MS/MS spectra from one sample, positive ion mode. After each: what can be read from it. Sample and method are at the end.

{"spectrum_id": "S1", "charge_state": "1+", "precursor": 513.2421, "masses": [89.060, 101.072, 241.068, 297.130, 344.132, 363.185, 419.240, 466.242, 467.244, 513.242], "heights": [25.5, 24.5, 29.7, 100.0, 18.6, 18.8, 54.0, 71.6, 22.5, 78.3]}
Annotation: Fragments with one fitting formula: 101.072 C4H9N2O+, 89.060 C4H9O2+. Commonly read as 89.060 (polyethylene glycol unit), though other structures fit. No confident formula. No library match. tR 302 s.

{"spectrum_id": "S2", "charge_state": "1+", "precursor": 251.0916, "masses": [81.071, 95.087, 101.024, 107.086, 133.065, 149.023, 195.029, 196.035, 197.120, 251.095], "heights": [22.8, 14.6, 17.4, 21.0, 71.8, 39.8, 100.0, 12.9, 12.3, 36.1], "assignment": ["C6H9+", "", "C4H5O3+", "C8H11+", "C9H9O+", "C8H5O3+", "C9H7O5+ loss of C4H8", "", "", ""]}
Annotation: C13H15O5+; most likely C13H14O5 as [M+H]+. No structure assigned. tR 308 s.

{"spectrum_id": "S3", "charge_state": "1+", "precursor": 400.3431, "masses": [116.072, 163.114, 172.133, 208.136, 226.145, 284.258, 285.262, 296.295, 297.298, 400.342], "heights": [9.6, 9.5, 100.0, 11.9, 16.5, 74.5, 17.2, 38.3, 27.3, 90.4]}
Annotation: Tentative formulas, best first: C23H46NO4+, score 0.59. If right, neutral C23H45NO4, [M+H]+. Assuming C23H46NO4+: fragments: 296.295 C19H38NO+, 284.258 C17H34NO2+, 172.133 C9H18NO2+. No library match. tR 309 s.

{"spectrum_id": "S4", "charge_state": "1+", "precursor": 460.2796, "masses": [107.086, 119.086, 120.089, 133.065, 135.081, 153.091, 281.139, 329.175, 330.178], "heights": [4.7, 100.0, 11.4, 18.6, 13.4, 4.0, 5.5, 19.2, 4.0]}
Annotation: Fragments with one fitting formula: 135.081 C9H11O+, 119.086 C9H11+. No confident formula. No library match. tR 310 s.

{"spectrum_id": "S5", "charge_state": "1+", "precursor": 219.1953, "masses": [83.086, 89.060, 90.064, 90.978, 101.096, 107.071, 145.124, 177.093, 201.130, 203.146], "heights": [14.5, 100.0, 3.4, 17.2, 37.4, 19.4, 7.9, 8.1, 8.4, 6.9], "assignment": ["C6H11+", "", "", "", "C6H13O+", "C4H11O3+", "", "", "", ""]}
Annotation: C12H27O3+; most likely C12H26O3 as [M+H]+. No structure assigned. Class: Organooxygen compounds. This scan alone may not settle the call. tR 301 s.
Candidates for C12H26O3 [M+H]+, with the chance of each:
40% 1-[2-(2-butoxyethoxy)ethoxy]butane, CCCCOCCOCCOCCCC
60% none of these

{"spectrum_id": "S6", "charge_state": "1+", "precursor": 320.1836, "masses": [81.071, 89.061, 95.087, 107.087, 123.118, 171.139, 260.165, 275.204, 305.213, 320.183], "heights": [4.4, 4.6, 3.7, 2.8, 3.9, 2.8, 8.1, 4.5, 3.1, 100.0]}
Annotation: Fragments with one fitting formula: 123.118 C9H15+. No confident formula. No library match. tR 305 s.

{"spectrum_id": "S7", "charge_state": "1+", "precursor": 461.2178, "masses": [115.039, 119.086, 120.089, 135.081, 149.096, 153.091, 165.091, 177.091, 329.174, 330.178], "heights": [16.0, 100.0, 18.8, 22.5, 12.5, 27.8, 16.1, 13.8, 99.7, 25.0], "assignment": ["C5H7O3+", "C9H11+", "", "C9H11O+", "C10H13O+", "C9H13O2+", "C10H13O2+", "C11H13O2+", "C20H25O4+", ""]}
Annotation: C25H33O8+; most likely C25H32O8 as [M+H]+. No structure assigned. tR 308 s.

{"spectrum_id": "S8", "charge_state": "1+", "precursor": 280.1908, "masses": [95.086, 109.102, 149.023, 196.084, 223.076, 224.079, 224.128, 225.132, 252.073, 280.190], "heights": [5.1, 5.2, 10.4, 4.2, 4.1, 8.4, 30.2, 4.3, 6.2, 100.0], "assignment": ["C7H11+", "C8H13+", "C8H5O3+", "", "", "", "C12H18NO3+ loss of C4H8", "", "", "C16H26NO3+ (precursor)"]}
Annotation: Ion formula C16H26NO3+; adduct and structure open. This scan alone may not settle the call. tR 313 s.

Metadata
Listed for the study as a whole: Homo sapiens, environmental samples
Acquired on: Orbitrap (Q-Exactive)
Preparation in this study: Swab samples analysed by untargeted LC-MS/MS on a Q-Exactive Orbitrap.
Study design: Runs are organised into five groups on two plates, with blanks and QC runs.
Run details: material: swab
MassIVE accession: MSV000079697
